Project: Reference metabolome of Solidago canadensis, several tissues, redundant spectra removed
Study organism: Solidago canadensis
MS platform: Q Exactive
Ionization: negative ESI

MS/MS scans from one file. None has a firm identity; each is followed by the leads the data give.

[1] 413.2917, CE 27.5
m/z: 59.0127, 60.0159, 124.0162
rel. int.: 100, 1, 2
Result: Best ion formula, uncertain: C23H41O6-.

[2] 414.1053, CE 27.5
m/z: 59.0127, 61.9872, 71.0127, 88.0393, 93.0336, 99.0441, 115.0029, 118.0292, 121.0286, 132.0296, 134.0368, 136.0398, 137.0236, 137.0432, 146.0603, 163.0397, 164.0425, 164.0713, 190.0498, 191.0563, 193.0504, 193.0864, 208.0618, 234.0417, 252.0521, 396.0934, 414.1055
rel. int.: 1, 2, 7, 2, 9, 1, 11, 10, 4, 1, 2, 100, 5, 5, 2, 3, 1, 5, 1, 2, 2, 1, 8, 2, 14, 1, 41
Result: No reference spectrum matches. Formula: undetermined. Losses from the precursor: C6H10O5 to 252.0521.

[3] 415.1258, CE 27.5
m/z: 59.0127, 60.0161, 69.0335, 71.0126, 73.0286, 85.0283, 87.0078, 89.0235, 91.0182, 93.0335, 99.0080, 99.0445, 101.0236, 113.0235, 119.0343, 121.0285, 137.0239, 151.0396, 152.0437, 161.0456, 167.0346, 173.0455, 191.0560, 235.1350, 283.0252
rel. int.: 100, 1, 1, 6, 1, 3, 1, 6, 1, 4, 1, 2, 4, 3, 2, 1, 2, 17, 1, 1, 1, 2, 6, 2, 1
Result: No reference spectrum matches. Candidate ion formulas, none certain: C19H19N4O7-, score 0.36.

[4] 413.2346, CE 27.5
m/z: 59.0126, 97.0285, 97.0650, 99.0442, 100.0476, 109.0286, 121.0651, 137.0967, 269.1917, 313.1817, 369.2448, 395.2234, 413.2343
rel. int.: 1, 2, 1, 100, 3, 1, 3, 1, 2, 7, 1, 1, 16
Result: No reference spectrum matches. Candidate ion formulas, none certain: C26H29N4O-, score 0.53.

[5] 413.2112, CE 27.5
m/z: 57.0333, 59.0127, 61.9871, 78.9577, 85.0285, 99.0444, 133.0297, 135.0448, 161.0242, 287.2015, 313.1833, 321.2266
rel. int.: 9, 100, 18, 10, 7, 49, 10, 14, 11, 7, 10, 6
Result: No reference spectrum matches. Candidate ion formulas, none certain: C23H30ClN4O-, score 0.46.

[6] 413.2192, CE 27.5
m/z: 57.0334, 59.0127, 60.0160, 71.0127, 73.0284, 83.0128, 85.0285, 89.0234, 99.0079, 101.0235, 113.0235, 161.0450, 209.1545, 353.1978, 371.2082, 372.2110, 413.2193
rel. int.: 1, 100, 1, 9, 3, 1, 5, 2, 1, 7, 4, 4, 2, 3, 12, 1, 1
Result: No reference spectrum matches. Candidate ion formulas, none certain: C22H29N4O4-, score 0.42.

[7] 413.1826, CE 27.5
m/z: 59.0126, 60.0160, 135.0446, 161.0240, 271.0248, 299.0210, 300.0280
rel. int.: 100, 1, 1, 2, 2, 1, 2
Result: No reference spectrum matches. Candidate ion formulas, none certain: C21H25N4O5-, score 0.21.

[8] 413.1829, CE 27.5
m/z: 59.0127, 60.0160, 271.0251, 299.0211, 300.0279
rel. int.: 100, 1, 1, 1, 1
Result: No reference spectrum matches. Candidate ion formulas, none certain: C21H25N4O5-, score 0.35.

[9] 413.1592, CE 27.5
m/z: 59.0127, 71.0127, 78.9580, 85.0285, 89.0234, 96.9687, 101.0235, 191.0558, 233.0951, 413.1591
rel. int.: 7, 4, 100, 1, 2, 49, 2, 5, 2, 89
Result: C16H30O10P-; most likely C16H31O10P as [M-H]-. No structure assigned.

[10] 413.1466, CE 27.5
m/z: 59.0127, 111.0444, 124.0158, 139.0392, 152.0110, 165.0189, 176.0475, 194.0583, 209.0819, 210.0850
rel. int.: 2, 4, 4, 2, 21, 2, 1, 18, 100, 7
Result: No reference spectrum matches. Candidate ion formulas, none certain: C20H21N4O6-, score 0.63. The first would be C20H22N4O6 as [M-H]-. If C20H21N4O6-: fragments: 209.0819 C11H13O4-, 194.0583 C8H8N3O3-.

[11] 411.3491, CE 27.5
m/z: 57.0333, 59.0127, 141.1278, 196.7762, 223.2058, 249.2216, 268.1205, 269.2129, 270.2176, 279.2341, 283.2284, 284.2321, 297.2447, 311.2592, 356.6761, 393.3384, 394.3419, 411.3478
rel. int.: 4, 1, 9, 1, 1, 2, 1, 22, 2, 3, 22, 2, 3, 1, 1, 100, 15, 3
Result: Best ion formula, uncertain: C25H47O4-. Class: Fatty Acyls.
Fragment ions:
269.2129: C16H29O3-
283.2284: C17H31O3-
393.3384: C25H45O3-
411.3478: precursor

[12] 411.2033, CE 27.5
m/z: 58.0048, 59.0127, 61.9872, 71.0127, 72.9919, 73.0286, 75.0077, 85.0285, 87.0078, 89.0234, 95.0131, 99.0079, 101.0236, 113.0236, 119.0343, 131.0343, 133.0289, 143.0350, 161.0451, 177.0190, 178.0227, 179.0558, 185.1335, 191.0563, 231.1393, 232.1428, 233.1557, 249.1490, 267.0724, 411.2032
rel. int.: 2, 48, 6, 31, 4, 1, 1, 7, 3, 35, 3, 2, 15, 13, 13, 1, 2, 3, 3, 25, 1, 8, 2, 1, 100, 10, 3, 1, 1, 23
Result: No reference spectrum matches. Candidate ion formulas, none certain: C22H27N4O4-, score 0.14. Losses from the precursor: C6H12O6 to 231.1393.

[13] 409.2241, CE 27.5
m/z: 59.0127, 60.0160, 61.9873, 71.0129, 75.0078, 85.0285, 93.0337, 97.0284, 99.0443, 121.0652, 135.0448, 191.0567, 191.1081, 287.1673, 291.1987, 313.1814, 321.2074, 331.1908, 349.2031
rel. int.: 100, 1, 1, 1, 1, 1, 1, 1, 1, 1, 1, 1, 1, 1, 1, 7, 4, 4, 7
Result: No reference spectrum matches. Candidate ion formulas, none certain: C23H29N4O3-, score 0.21.

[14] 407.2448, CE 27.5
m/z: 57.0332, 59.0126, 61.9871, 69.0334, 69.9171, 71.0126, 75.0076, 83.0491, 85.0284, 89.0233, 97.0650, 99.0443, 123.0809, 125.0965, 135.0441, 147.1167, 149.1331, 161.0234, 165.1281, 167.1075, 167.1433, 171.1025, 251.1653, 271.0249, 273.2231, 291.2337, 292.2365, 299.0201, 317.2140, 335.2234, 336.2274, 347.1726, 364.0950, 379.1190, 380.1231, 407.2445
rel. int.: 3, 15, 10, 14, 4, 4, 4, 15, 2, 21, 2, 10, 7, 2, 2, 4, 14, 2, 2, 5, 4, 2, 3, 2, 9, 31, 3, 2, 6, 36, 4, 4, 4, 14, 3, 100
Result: Best ion formula, uncertain: C23H35O6-.

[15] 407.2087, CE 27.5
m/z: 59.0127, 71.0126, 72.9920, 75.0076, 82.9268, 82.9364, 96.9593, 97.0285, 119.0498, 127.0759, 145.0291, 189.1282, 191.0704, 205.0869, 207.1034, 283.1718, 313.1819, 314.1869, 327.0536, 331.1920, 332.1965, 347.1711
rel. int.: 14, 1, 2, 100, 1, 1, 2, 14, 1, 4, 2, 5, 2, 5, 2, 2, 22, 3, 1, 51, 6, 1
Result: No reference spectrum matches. Candidate ion formulas, none certain: C23H27N4O3-, score 0.50. The first would be C23H28N4O3 as [M-H]-. If C23H27N4O3-: main product ions: 313.1819 C20H25O3-, 205.0869 C12H13O3-, 189.1282 C13H17O-.
